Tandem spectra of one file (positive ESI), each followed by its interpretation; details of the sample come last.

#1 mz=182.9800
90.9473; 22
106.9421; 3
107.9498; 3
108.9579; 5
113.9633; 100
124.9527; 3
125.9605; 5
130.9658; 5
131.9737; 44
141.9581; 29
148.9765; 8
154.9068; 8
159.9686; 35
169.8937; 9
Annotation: Likely inorganic or metal-containing ion. (p = 0.80). RT = 1.0 min

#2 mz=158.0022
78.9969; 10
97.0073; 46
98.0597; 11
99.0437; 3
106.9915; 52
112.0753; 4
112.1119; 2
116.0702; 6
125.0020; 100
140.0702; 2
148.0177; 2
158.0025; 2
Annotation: No annotation. RT = 1.0 min

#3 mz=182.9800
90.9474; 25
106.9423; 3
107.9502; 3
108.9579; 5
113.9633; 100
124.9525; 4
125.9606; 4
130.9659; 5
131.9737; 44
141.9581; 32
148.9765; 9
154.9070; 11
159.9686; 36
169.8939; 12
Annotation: Likely inorganic or metal-containing ion. (p = 0.80). RT = 0.9 min

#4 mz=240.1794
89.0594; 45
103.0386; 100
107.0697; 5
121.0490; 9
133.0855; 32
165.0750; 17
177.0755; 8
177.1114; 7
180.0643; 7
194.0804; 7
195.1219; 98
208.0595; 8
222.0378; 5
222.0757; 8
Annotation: Likely formula C10H22O5 ([M+NH4]+, ion C10H26NO5+). (p = 0.80). RT = 1.1 min.
Annotated peaks: m/z 89.0594 C4H9O2+ | m/z 103.0386 C4H7O3+ | m/z 107.0697 C4H11O3+ | m/z 121.0490 C4H9O4+ | m/z 177.1114 C8H17O4+ | m/z 195.1219 C8H19O5+

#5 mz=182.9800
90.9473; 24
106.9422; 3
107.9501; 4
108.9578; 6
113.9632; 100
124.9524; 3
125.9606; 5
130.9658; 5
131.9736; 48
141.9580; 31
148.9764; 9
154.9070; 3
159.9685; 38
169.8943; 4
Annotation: Likely inorganic or metal-containing ion. (p = 0.80). RT = 1.3 min

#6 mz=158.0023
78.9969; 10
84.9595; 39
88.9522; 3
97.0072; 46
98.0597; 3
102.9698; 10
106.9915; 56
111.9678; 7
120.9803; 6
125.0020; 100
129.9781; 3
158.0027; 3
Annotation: Reads as calcium adduct ion (CaC6H4N3+). (p = 0.67). RT = 0.8 min

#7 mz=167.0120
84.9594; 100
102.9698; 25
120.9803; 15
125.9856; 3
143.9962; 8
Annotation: Likely inorganic or metal-containing ion. (p = 0.80). RT = 1.2 min

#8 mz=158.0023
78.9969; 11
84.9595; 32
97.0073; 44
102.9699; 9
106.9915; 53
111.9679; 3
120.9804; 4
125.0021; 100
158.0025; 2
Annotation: Reads as calcium adduct ion (CaC6H4N3+). (p = 0.67). RT = 0.7 min

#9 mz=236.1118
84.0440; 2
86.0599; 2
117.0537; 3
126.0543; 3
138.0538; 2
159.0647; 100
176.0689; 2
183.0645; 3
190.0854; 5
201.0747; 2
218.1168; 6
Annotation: Likely triacetin, CC(=O)OCC(COC(C)=O)OC(C)=O (C9H14O6, [M+NH4]+). (p = 0.79). RT = 1.1 min.
Ranked candidates for C9H14O6 [M+NH4]+: 79% triacetin, CC(=O)OCC(COC(C)=O)OC(C)=O | 4% 1,1-diacetyloxypropan-2-yl acetate, CC(=O)OC(C)C(OC(C)=O)OC(C)=O | 17% not listed
Annotated peaks: m/z 159.0647 C7H11O4+

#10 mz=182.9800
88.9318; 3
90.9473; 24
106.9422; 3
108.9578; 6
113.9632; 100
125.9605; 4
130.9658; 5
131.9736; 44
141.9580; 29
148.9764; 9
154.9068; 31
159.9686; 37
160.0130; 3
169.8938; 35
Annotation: Likely inorganic or metal-containing ion. (p = 0.80). RT = 0.8 min

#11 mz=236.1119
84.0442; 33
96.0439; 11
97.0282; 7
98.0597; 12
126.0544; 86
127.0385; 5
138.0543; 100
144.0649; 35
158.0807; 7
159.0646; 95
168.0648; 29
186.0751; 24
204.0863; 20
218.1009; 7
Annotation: Likely Methyl 2-acetamido-2-deoxy-glucopyranoside, COC1OC(CO)C(O)C(O)C1NC(C)=O or a close isomer (C9H17NO6, [M+H]+). Class: Organooxygen compounds. (p = 0.75). RT = 0.8 min.
Annotated peaks: m/z 84.0442 C4H6NO+ | m/z 96.0439 C5H6NO+ | m/z 97.0282 C5H5O2+ | m/z 98.0597 C5H8NO+ | m/z 126.0544 C6H8NO2+ | m/z 127.0385 C6H7O3+ | m/z 138.0543 C7H8NO2+ | m/z 144.0649 C6H10NO3+ | m/z 158.0807 C7H12NO3+ | m/z 159.0646 C7H11O4+ | m/z 168.0648 C8H10NO3+ | m/z 186.0751 C8H12NO4+ | m/z 204.0863 C8H14NO5+ | m/z 218.1009 C9H16NO5+

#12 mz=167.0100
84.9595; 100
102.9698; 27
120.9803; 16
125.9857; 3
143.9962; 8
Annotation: Reads as calcium adduct ion (CaC3H8N2O2Na+). (p = 0.86). RT = 1.2 min

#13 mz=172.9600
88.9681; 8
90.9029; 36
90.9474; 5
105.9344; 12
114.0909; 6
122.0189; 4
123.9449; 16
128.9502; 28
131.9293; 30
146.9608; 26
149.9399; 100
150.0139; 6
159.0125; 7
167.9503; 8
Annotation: Likely inorganic or metal-containing ion. (p = 0.80). RT = 0.8 min

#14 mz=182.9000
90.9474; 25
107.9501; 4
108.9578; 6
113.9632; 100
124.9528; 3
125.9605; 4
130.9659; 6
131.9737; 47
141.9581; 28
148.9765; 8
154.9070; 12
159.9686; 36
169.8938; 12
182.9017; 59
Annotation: Likely inorganic or metal-containing ion. (p = 0.80). RT = 1.0 min

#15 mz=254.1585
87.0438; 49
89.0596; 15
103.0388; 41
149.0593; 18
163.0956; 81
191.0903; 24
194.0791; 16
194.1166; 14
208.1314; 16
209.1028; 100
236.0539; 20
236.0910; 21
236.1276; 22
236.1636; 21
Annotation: The ion is C10H24NO6+. A better scan would help confirm this. RT = 1.1 min

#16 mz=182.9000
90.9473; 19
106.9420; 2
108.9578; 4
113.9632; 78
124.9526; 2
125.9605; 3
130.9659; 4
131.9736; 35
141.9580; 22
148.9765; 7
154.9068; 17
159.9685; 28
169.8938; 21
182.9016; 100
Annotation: Likely inorganic or metal-containing ion. (p = 0.80). RT = 0.7 min

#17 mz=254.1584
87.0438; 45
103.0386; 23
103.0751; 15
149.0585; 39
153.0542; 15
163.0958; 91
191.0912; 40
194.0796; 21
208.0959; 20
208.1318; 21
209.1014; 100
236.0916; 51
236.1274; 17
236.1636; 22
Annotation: Likely formula C10H20O6 ([M+NH4]+, ion C10H24NO6+). A better scan would help confirm this. (p = 0.74). RT = 1.1 min.
Annotated peaks: m/z 87.0438 C4H7O2+ | m/z 103.0386 C4H7O3+ | m/z 103.0751 C5H11O2+ | m/z 163.0958 C7H15O4+ | m/z 191.0912 C8H15O5+ | m/z 209.1014 C8H17O6+

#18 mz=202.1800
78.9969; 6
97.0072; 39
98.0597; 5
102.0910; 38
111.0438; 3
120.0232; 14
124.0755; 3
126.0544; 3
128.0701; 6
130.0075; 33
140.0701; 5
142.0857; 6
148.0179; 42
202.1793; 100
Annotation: The ion is C11H24NO2+. RT = 0.8 min

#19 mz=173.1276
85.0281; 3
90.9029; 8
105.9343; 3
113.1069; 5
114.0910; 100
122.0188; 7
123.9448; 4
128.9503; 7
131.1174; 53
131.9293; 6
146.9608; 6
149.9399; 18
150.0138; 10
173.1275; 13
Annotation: Tentative composition C8H17N2O2+. This spectrum alone may not be enough to confirm it. (p = 0.78). RT = 0.9 min.
Ranked candidates for C8H16N2O2 [M+H]+: 30% N-(4-acetamidobutyl)acetamide, CC(=O)NCCCCNC(C)=O | 70% not listed
Annotated peaks: m/z 113.1069 C6H13N2+ | m/z 114.0910 C6H12NO+ | m/z 131.1174 C6H15N2O+ | m/z 173.1275 C8H17N2O2+ precursor

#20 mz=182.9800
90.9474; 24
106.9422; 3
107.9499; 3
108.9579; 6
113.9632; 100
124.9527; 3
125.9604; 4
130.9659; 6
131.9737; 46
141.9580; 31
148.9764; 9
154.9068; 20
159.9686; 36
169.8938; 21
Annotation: Likely inorganic or metal-containing ion. (p = 0.80). RT = 0.7 min

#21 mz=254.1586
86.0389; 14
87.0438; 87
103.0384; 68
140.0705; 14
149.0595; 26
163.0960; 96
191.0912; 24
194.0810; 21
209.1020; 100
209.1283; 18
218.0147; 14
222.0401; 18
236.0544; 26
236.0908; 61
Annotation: Likely formula C10H20O6 ([M+NH4]+, ion C10H24NO6+). (p = 0.75). RT = 1.3 min.
Annotated peaks: m/z 87.0438 C4H7O2+ | m/z 103.0384 C4H7O3+ | m/z 163.0960 C7H15O4+ | m/z 191.0912 C8H15O5+ | m/z 209.1020 C8H17O6+

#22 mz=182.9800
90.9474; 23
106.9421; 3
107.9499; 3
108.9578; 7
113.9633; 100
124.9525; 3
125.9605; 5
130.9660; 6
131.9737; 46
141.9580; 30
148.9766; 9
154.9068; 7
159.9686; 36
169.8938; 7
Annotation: Likely inorganic or metal-containing ion. (p = 0.80). RT = 1.1 min

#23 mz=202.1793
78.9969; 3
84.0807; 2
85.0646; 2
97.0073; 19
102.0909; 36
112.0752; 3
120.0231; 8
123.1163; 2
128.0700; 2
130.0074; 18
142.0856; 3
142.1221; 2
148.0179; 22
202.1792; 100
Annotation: The ion is C11H24NO2+. RT = 0.7 min

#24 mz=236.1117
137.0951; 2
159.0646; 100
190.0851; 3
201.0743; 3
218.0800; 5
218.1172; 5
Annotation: Likely triacetin, CC(=O)OCC(COC(C)=O)OC(C)=O (C9H14O6, [M+NH4]+). (p = 0.80). RT = 1.2 min.
Ranked candidates for C9H14O6 [M+NH4]+: 80% triacetin, CC(=O)OCC(COC(C)=O)OC(C)=O | 4% 1,1-diacetyloxypropan-2-yl acetate, CC(=O)OC(C)C(OC(C)=O)OC(C)=O | 16% not listed
Annotated peaks: m/z 159.0646 C7H11O4+

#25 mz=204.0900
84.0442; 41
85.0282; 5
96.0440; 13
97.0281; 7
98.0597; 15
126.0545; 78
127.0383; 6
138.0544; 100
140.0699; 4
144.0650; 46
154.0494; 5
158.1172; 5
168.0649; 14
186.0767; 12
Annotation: Fragments with one fitting formula: 138.0544 C7H8NO2+, 98.0597 C5H8NO+, 96.0440 C5H6NO+, 84.0442 C4H6NO+. Often a marker: 84.0442 (glutamate or glutamine fragment); isomers are possible. RT = 0.9 min

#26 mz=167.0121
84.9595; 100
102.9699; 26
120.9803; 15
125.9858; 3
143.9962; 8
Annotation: Likely inorganic or metal-containing ion. (p = 0.80). RT = 1.0 min

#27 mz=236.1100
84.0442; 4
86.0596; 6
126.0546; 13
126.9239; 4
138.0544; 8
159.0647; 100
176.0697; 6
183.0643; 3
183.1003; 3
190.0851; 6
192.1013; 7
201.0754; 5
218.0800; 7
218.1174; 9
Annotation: Fragments with one fitting formula: 86.0596 C4H8NO+. RT = 1.0 min

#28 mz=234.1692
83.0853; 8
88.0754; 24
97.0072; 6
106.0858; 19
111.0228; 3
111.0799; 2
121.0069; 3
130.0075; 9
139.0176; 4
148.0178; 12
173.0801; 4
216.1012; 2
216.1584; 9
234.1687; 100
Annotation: Tentative composition C11H24NO4+. (p = 0.88). RT = 0.7 min.
Annotated peaks: m/z 83.0853 C6H11+ | m/z 88.0754 C4H10NO+ | m/z 106.0858 C4H12NO2+ | m/z 111.0799 C7H11O+ | m/z 216.1584 C11H22NO3+ | m/z 234.1687 C11H24NO4+ precursor

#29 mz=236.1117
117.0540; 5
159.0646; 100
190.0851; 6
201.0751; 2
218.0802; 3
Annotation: Likely triacetin, CC(=O)OCC(COC(C)=O)OC(C)=O (C9H14O6, [M+NH4]+). (p = 0.81). RT = 1.2 min.
Ranked candidates for C9H14O6 [M+NH4]+: 81% triacetin, CC(=O)OCC(COC(C)=O)OC(C)=O | 4% 1,1-diacetyloxypropan-2-yl acetate, CC(=O)OC(C)C(OC(C)=O)OC(C)=O | 15% not listed
Annotated peaks: m/z 117.0540 C5H9O3+ | m/z 159.0646 C7H11O4+

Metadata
Source given for the study: environmental samples
Acquired on: Q Exactive
Sample: extract: solid phase extraction (PPL), methanol; method: C18 reverse phase, positive mode, Q Exactive; material: soil dissolved organic matter
Study: Soil DOM
Accession: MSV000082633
